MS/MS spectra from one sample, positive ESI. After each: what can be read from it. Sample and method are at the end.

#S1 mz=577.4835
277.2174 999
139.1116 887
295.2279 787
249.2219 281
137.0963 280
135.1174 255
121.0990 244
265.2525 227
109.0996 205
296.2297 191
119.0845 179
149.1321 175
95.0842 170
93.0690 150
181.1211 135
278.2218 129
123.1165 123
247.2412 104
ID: Low-mass fragments fit 149.1321 C11H17+, 139.1116 C9H15O+, 137.0963 C9H13O+, 135.1174 C10H15+, 123.1165 C9H15+, 119.0845 C9H11+, 93.0690 C7H9+. No formula scored well. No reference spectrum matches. RT 10.8 min.

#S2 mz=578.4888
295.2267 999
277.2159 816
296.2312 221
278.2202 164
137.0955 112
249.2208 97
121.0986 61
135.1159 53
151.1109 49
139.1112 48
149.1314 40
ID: Low-mass fragments fit 135.1159 C10H15+. Tentative formulas, best first: C34H64N3O4+ (82% of fragment height). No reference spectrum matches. RT 11.0 min.

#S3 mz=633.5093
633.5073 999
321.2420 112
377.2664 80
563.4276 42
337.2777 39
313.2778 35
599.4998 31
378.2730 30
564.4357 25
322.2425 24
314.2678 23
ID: C37H70NaO6+; most likely C37H70O6 as [M+Na]+. No structure assigned. Likely class: Glycerolipids. RT 11.6 min.
Fragment ions: 321.2420 C20H33O3+; 377.2664 C21H38NaO4+; 563.4276 C32H60NaO6+; 633.5073 C37H70NaO6+ precursor

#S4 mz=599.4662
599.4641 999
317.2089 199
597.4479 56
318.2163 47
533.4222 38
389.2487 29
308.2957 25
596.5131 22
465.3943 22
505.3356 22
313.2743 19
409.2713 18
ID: Best ion formula, uncertain: C38H63O5+. RT 11.0 min.

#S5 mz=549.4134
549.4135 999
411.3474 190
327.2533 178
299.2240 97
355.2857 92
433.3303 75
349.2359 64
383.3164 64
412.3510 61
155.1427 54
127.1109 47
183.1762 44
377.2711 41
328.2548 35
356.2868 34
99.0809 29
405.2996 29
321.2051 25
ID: Best ion formula, uncertain: C31H58NaO6+. RT 11.2 min.
Fragment ions: 99.0809 C6H11O+; 127.1109 C8H15O+; 155.1427 C10H19O+; 327.2533 C19H35O4+; 349.2359 C19H34NaO4+; 383.3164 C23H43O4+; 411.3474 C25H47O4+; 433.3303 C25H46NaO4+; 549.4135 C31H58NaO6+ precursor

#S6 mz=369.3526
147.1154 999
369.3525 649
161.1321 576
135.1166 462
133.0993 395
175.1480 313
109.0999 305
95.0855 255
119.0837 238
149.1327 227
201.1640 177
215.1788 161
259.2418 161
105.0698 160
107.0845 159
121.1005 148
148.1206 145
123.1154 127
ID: Composition C27H45+; not identified further. Likely class: Steroids and steroid derivatives. RT 11.0 min.
Fragment ions: 95.0855 C7H11+; 105.0698 C8H9+; 107.0845 C8H11+; 121.1005 C9H13+; 135.1166 C10H15+; 149.1327 C11H17+; 161.1321 C12H17+; 175.1480 C13H19+; 201.1640 C15H21+; 215.1788 C16H23+; 259.2418 C19H31+; 369.3525 C27H45+ precursor

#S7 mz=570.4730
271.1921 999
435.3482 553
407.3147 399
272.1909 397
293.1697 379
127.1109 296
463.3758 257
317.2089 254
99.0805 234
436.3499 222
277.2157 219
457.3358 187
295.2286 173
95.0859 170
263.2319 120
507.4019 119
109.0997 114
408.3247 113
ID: Best ion formula, uncertain: C33H64NO6+. RT 10.9 min.

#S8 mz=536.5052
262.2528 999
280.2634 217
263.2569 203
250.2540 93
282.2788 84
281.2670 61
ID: A weak lead: Cer 34:2;O2, C34H65NO3, [M+H]+. RT 11.0 min.
Fragment ions: 262.2528 C18H32N+; 280.2634 C18H34NO+; 282.2788 C18H36NO+

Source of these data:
Source given for the study: food metagenome
MS platform: maXis
Study design: Untargeted LC-MS/MS metabolomics of a plate of diverse complex food samples from the Global FoodOmics project. Each run is a different food item extracted with ethanol; no treatment comparison is designed.
Preparation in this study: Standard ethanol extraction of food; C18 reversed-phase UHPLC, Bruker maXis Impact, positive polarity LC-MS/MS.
Extract: ethanol
Material: food
Method: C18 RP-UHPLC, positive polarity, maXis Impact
Dataset: GFOP - Food - Plate9 complex
MassIVE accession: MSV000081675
